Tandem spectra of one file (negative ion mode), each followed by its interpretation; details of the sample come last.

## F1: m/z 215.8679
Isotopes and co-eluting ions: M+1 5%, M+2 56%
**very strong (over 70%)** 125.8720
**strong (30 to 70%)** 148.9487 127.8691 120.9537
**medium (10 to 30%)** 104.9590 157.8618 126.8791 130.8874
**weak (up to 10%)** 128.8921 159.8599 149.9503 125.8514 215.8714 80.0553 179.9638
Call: Likely inorganic or metal-containing ion. It comes off at 5.1 min. CE 40.

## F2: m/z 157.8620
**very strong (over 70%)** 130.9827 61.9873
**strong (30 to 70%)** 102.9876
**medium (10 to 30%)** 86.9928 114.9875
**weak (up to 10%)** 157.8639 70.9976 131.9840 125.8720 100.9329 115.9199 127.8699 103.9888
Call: Likely inorganic or metal-containing ion. This scan alone may not settle the call. The spectrum may be mixed. It comes off at 5.1 min. CE 40.

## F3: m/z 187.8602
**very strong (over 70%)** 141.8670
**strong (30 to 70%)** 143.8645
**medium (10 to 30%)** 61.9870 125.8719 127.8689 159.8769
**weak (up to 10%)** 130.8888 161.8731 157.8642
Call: Likely inorganic or metal-containing ion. It comes off at 5.1 min. CE 40.

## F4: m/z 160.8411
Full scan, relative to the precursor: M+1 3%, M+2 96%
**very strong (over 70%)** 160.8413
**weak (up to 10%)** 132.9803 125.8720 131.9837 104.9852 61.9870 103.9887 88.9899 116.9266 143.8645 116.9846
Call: Likely inorganic or metal-containing ion. It comes off at 5.1 min. CE 40.

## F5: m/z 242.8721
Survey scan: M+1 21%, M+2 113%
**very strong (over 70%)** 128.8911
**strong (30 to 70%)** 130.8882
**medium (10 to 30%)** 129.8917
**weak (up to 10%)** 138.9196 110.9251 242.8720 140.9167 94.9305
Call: Likely inorganic or metal-containing ion. It comes off at 5.1 min. CE 40.

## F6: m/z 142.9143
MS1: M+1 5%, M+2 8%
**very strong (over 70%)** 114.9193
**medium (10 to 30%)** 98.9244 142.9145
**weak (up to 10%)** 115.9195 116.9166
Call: Likely inorganic or metal-containing ion. It comes off at 5.1 min. CE 40.

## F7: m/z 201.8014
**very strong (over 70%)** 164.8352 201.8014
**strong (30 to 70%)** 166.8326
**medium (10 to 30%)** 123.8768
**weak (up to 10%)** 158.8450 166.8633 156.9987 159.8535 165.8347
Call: Likely inorganic or metal-containing ion. It comes off at 5.1 min. CE 40.

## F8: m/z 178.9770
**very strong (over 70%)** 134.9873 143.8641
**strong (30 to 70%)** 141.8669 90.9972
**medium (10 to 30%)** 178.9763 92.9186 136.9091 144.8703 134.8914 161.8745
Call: Likely inorganic or metal-containing ion. It comes off at 5.1 min. CE 40.

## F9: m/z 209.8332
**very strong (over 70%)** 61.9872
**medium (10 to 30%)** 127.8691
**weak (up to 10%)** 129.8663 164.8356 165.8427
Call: Likely inorganic or metal-containing ion. The spectrum may be mixed. It comes off at 5.2 min. CE 40.

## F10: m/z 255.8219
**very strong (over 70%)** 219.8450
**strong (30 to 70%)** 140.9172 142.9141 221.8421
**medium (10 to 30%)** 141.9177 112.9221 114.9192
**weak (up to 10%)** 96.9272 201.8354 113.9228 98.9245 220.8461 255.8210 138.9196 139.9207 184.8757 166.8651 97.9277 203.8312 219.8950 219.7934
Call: Likely inorganic or metal-containing ion. It comes off at 5.2 min. CE 40.

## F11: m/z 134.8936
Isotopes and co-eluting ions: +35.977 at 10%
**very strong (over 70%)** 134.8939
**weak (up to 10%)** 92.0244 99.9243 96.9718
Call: Likely inorganic or metal-containing ion. This scan alone may not settle the call. It comes off at 5.2 min. CE 40.

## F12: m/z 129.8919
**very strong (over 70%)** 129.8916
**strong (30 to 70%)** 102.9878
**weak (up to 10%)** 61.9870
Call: Likely inorganic or metal-containing ion. This scan alone may not settle the call. The spectrum may be mixed. It comes off at 5.2 min. CE 40.

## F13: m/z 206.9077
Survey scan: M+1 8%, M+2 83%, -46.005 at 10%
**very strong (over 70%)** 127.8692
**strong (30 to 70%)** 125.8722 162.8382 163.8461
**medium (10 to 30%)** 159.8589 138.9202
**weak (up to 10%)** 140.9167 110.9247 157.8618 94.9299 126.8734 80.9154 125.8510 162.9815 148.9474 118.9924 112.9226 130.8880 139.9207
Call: Likely inorganic or metal-containing ion. It comes off at 5.2 min. CE 40.

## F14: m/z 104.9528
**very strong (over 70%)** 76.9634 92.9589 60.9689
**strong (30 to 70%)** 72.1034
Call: Likely inorganic or metal-containing ion. This scan alone may not settle the call. It comes off at 5.2 min. CE 40.

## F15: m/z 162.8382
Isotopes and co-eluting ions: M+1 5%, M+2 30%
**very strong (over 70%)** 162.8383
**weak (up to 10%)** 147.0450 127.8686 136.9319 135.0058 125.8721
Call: Likely inorganic or metal-containing ion. It comes off at 5.2 min. CE 40.

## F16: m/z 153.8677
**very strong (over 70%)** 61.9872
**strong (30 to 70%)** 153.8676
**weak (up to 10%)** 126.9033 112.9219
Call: Likely inorganic or metal-containing ion. It comes off at 5.2 min. CE 40.

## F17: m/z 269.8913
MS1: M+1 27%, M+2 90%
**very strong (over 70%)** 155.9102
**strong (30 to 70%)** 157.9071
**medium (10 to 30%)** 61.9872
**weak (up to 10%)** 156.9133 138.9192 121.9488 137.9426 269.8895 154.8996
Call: Likely inorganic or metal-containing ion. It comes off at 5.2 min. CE 40.

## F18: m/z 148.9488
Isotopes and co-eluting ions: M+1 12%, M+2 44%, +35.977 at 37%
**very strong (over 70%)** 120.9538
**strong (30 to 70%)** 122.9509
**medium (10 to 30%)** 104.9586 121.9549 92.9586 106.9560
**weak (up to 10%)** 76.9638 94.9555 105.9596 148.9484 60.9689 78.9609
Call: Likely inorganic or metal-containing ion. It comes off at 5.2 min. CE 40.

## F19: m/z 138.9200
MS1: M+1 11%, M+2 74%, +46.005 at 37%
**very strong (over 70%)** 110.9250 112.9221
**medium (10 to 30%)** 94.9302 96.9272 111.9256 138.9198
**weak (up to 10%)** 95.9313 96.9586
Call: Likely inorganic or metal-containing ion. It comes off at 5.2 min. CE 40.

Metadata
Species: Homo sapiens
Instrument: Thermo Q Exactive HF-X Orbitrap
Strain: SNU-668 Erastin-resistant
Genotype: non-targeting control shRNA
Method: negative ion mode
Material: gastric cancer cells
This injection: treatment: Control; chromatography: Reversed phase; ACQUITY UPLC HSS T3 (100 x 2.1 mm, 1.8 µm)
Title: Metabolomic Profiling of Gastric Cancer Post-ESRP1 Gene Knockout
